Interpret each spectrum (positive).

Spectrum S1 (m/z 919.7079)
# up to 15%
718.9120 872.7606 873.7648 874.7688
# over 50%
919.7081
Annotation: The ion is C57H100KO6+. This ion alone may not settle the call. Retention time: 813 s. Energy setting: 10.

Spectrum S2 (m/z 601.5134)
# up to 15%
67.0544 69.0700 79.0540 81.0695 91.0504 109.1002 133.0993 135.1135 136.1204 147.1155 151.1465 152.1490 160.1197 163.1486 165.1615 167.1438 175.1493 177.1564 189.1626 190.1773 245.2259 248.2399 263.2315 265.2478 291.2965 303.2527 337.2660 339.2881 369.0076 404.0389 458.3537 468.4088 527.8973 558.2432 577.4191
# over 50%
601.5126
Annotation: Best ion formula, uncertain: C39H69O4+. This scan alone may not settle the call. Retention time: 812 s. Energy setting: 10.

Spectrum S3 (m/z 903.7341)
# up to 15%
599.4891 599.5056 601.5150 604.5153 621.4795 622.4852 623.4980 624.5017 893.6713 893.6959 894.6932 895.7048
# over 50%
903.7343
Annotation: Best ion formula, uncertain: C57H100NaO6+. Retention time: 814 s. Energy setting: 10.

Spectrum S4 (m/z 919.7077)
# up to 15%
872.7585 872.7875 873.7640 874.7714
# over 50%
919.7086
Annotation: The ion is C57H100KO6+. This ion alone may not settle the call. Retention time: 817 s. Energy setting: 10.

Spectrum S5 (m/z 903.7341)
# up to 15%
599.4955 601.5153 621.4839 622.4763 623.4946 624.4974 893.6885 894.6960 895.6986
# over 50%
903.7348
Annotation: Best ion formula, uncertain: C57H100NaO6+. Retention time: 815 s. Energy setting: 10.

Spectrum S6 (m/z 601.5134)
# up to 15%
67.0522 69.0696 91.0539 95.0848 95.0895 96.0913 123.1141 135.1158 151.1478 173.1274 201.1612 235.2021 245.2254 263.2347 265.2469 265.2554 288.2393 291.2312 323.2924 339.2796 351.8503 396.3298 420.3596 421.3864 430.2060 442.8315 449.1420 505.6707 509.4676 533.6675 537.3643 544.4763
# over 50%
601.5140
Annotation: Best ion formula, uncertain: C39H69O4+. This scan alone may not settle the call. Retention time: 813 s. Energy setting: 10.

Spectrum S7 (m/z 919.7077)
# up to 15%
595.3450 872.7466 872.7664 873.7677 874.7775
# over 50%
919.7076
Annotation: The ion is C57H100KO6+. This ion alone may not settle the call. Retention time: 816 s. Energy setting: 10.

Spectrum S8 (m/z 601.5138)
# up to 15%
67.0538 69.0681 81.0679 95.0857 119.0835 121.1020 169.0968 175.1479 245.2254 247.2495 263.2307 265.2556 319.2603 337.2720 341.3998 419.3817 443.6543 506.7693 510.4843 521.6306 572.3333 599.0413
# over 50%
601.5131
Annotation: Best ion formula, uncertain: C39H69O4+. Retention time: 817 s. Energy setting: 10.

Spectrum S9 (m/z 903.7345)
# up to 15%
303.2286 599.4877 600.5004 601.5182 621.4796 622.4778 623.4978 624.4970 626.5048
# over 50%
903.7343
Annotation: Ion C57H100NaO6+, likely [M+Na]+ of C57H100O6; structure open. Estimated probability 0.94. Retention time: 819 s. Energy setting: 10.
Peaks: 903.7343 C57H100NaO6+ precursor; 621.4796 C39H66NaO4+; 303.2286 C18H32NaO2+

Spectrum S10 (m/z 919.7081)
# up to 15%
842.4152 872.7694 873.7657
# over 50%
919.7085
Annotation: The ion is C57H100KO6+. This ion alone may not settle the call. Retention time: 818 s. Energy setting: 10.

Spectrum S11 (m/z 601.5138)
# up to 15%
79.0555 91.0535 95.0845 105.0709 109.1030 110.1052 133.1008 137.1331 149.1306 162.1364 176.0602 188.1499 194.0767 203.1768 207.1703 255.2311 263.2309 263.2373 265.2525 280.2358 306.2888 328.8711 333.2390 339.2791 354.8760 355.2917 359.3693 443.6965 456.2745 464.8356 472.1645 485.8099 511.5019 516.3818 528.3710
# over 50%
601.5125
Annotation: Best ion formula, uncertain: C39H69O4+. This scan alone may not settle the call. Retention time: 818 s. Energy setting: 10.

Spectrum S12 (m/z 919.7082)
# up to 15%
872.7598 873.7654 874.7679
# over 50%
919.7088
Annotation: The ion is C57H100KO6+. This ion alone may not settle the call. Retention time: 814 s. Energy setting: 10.

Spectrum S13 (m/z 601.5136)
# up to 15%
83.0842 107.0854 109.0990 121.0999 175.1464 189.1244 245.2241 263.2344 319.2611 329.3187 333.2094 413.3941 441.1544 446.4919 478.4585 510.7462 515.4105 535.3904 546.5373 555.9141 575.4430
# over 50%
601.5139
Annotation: Ion C39H69O4+, likely [M+H-H2O]+ of C39H70O5; structure open. Estimated probability 0.74. Retention time: 814 s. Energy setting: 10.
Peaks: 601.5139 C39H69O4+ precursor; 515.4105 C33H55O4+ (loss of C6H14); 329.3187 C24H41+; 319.2611 C21H35O2+; 263.2344 C18H31O+; 245.2241 C18H29+; 175.1464 C13H19+; 121.0999 C9H13+; 107.0854 C8H11+; 83.0842 C6H11+

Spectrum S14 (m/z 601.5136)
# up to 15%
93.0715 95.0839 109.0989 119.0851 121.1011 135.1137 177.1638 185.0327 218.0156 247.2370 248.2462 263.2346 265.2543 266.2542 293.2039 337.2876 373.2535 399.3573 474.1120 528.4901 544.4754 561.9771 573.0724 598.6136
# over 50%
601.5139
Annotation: Best ion formula, uncertain: C39H69O4+. Retention time: 815 s. Energy setting: 10.

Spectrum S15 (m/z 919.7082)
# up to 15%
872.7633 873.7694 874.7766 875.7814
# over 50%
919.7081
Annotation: The ion is C57H100KO6+. This ion alone may not settle the call. Retention time: 815 s. Energy setting: 10.

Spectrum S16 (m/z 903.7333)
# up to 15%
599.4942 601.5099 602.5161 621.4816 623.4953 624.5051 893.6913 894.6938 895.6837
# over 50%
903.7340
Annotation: Ion C57H100NaO6+, likely [M+Na]+ of C57H100O6; structure open. Retention time: 813 s. Energy setting: 10.

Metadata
Instrument: Waters SYNAPT G2-S
